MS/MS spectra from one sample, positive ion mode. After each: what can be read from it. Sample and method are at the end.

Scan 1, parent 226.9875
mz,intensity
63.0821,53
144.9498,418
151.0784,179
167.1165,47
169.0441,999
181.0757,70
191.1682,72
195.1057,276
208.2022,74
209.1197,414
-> Reads as salt cluster ion (C4H7O5Na4+). This scan alone may not settle the call. (p = 0.95). Retention time: 3.3 min.

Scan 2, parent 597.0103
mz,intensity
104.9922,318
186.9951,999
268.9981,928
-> Reads as salt cluster ion (C14H21O14Na8+). (p = 0.94). Retention time: 3.1 min.

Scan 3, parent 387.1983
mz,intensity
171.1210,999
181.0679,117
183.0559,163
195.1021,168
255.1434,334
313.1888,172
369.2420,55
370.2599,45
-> Tentative composition C17H32NaO8+. This scan alone may not settle the call. Some main peaks are unassigned, so the spectrum may be mixed. Retention time: 3.3 min.

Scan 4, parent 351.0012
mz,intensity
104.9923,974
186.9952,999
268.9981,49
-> Reads as salt cluster ion (C8H12O8Na5+). (p = 0.97). Retention time: 3.2 min.

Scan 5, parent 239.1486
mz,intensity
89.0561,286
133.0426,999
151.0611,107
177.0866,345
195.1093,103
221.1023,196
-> The ion is C10H23O6+. This scan alone may not settle the call. Some main peaks are unassigned, so the spectrum may be mixed. Retention time: 3.1 min.

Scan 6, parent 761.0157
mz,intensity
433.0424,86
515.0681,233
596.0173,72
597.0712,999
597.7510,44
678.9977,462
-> Reads as salt cluster ion (C18H27O18Na10+). This scan alone may not settle the call. (p = 0.84). Retention time: 3.2 min.

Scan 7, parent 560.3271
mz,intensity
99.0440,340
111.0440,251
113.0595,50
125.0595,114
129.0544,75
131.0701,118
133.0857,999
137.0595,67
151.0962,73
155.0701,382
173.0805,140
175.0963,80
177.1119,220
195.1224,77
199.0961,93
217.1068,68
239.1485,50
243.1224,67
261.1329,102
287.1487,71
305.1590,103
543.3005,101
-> Likely formula C24H46O13 ([M+NH4]+, ion C24H50NO13+). (p = 0.81). Retention time: 3.0 min.
Annotated peaks: m/z 99.0440 C5H7O2+; m/z 111.0440 C6H7O2+; m/z 113.0595 C6H9O2+; m/z 125.0595 C7H9O2+; m/z 129.0544 C6H9O3+; m/z 131.0701 C6H11O3+; m/z 133.0857 C6H13O3+; m/z 137.0595 C8H9O2+; m/z 151.0962 C6H15O4+; m/z 155.0701 C8H11O3+; m/z 173.0805 C8H13O4+; m/z 175.0963 C8H15O4+; m/z 177.1119 C8H17O4+; m/z 195.1224 C8H19O5+; m/z 199.0961 C10H15O4+; m/z 217.1068 C10H17O5+; m/z 239.1485 C10H23O6+; m/z 243.1224 C12H19O5+; m/z 261.1329 C12H21O6+; m/z 287.1487 C14H23O6+; m/z 305.1590 C14H25O7+; m/z 543.3005 C24H47O13+ (NH3 lost)

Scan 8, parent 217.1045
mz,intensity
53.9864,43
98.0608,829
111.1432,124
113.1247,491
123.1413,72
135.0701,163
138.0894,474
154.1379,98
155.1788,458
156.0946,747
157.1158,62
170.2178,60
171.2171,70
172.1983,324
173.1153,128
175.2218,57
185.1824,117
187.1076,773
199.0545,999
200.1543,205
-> Neutral losses: CO2 to 173.1153. Retention time: 3.2 min.

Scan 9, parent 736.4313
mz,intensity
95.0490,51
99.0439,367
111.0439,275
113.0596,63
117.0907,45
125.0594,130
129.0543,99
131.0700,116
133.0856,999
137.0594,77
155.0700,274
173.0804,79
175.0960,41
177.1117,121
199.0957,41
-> Tentative composition C32H66NO17+. (p = 0.57). Retention time: 3.0 min.
Annotated peaks: m/z 95.0490 C6H7O+; m/z 99.0439 C5H7O2+; m/z 111.0439 C6H7O2+; m/z 113.0596 C6H9O2+; m/z 117.0907 C6H13O2+; m/z 125.0594 C7H9O2+; m/z 129.0543 C6H9O3+; m/z 131.0700 C6H11O3+; m/z 133.0856 C6H13O3+; m/z 137.0594 C8H9O2+; m/z 155.0700 C8H11O3+; m/z 173.0804 C8H13O4+; m/z 175.0960 C8H15O4+; m/z 177.1117 C8H17O4+; m/z 199.0957 C10H15O4+

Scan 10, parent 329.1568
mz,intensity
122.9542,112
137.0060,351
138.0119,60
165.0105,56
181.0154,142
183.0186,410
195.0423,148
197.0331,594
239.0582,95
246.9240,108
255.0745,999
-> Tentative composition C14H26NaO7+. This scan alone may not settle the call. Some main peaks are unassigned, so the spectrum may be mixed. Retention time: 3.2 min.

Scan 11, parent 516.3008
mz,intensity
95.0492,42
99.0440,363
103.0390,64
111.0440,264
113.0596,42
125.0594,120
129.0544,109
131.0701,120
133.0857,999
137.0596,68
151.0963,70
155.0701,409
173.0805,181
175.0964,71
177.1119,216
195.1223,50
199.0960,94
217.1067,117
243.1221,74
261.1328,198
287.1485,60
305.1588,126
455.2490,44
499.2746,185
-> Likely formula C22H42O12 ([M+NH4]+, ion C22H46NO12+). (p = 0.81). Retention time: 3.1 min.
Possible structures for C22H42O12 [M+NH4]+ (probability): 11% OCCOCCOCCOCCOC1COC2C(OCCOCCOCCOCCO)COC12; 5% O=C(CCCCC(=O)OCCOCCOCCOCCO)OCCOCCOCCOCCO; 84% not listed
Annotated peaks: m/z 95.0492 C6H7O+; m/z 99.0440 C5H7O2+; m/z 103.0390 C4H7O3+; m/z 111.0440 C6H7O2+; m/z 113.0596 C6H9O2+; m/z 125.0594 C7H9O2+; m/z 129.0544 C6H9O3+; m/z 131.0701 C6H11O3+; m/z 133.0857 C6H13O3+; m/z 137.0596 C8H9O2+; m/z 151.0963 C6H15O4+; m/z 155.0701 C8H11O3+; m/z 173.0805 C8H13O4+; m/z 175.0964 C8H15O4+; m/z 177.1119 C8H17O4+; m/z 195.1223 C8H19O5+; m/z 199.0960 C10H15O4+; m/z 217.1067 C10H17O5+; m/z 243.1221 C12H19O5+; m/z 261.1328 C12H21O6+; m/z 455.2490 C20H39O11+ (C2H7NO lost); m/z 499.2746 C22H43O12+ (NH3 lost)

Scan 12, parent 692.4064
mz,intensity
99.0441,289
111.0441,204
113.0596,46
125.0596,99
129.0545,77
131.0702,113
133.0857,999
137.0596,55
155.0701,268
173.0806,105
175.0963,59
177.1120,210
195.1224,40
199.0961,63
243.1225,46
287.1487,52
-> Tentative composition C30H62NO16+. (p = 0.52). Retention time: 3.0 min.
Annotated peaks: m/z 99.0441 C5H7O2+; m/z 111.0441 C6H7O2+; m/z 113.0596 C6H9O2+; m/z 125.0596 C7H9O2+; m/z 129.0545 C6H9O3+; m/z 131.0702 C6H11O3+; m/z 133.0857 C6H13O3+; m/z 137.0596 C8H9O2+; m/z 155.0701 C8H11O3+; m/z 173.0806 C8H13O4+; m/z 175.0963 C8H15O4+; m/z 177.1120 C8H17O4+; m/z 195.1224 C8H19O5+; m/z 199.0961 C10H15O4+; m/z 243.1225 C12H19O5+; m/z 287.1487 C14H23O6+

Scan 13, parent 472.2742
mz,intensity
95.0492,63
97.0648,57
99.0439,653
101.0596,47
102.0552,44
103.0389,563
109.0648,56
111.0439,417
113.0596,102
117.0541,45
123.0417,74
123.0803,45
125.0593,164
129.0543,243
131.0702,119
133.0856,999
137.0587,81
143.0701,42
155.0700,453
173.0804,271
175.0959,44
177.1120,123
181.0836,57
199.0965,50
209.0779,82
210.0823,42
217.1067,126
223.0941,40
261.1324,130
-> Likely formula C20H38O11 ([M+NH4]+, ion C20H42NO11+). (p = 0.78). Retention time: 3.1 min.
Annotated peaks: m/z 95.0492 C6H7O+; m/z 97.0648 C6H9O+; m/z 99.0439 C5H7O2+; m/z 101.0596 C5H9O2+; m/z 103.0389 C4H7O3+; m/z 109.0648 C7H9O+; m/z 111.0439 C6H7O2+; m/z 113.0596 C6H9O2+; m/z 117.0541 C5H9O3+; m/z 123.0803 C8H11O+; m/z 125.0593 C7H9O2+; m/z 129.0543 C6H9O3+; m/z 131.0702 C6H11O3+; m/z 133.0856 C6H13O3+; m/z 137.0587 C8H9O2+; m/z 143.0701 C7H11O3+; m/z 155.0700 C8H11O3+; m/z 173.0804 C8H13O4+; m/z 175.0959 C8H15O4+; m/z 177.1120 C8H17O4+; m/z 199.0965 C10H15O4+; m/z 217.1067 C10H17O5+

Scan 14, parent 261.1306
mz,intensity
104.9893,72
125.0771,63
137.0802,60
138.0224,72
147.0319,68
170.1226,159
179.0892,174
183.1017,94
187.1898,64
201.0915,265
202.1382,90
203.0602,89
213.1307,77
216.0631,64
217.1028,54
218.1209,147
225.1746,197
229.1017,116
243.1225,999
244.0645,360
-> The ion is C10H22NaO6+. Another ion of the same compound would help confirm this. Some main peaks are unassigned, so the spectrum may be mixed. Retention time: 3.2 min.

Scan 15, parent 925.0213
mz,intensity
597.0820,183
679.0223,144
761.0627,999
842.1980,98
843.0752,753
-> Reads as salt cluster ion (C22H33O22Na12+). This scan alone may not settle the call. (p = 0.84). Retention time: 3.2 min.

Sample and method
Source: Homo sapiens
Mass spectrometer: LTQ Orbitrap Velos
Method: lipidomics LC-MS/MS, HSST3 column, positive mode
Material: primary lung fibroblasts
Treatment: mock infection (control)
Time: 48 h
Study: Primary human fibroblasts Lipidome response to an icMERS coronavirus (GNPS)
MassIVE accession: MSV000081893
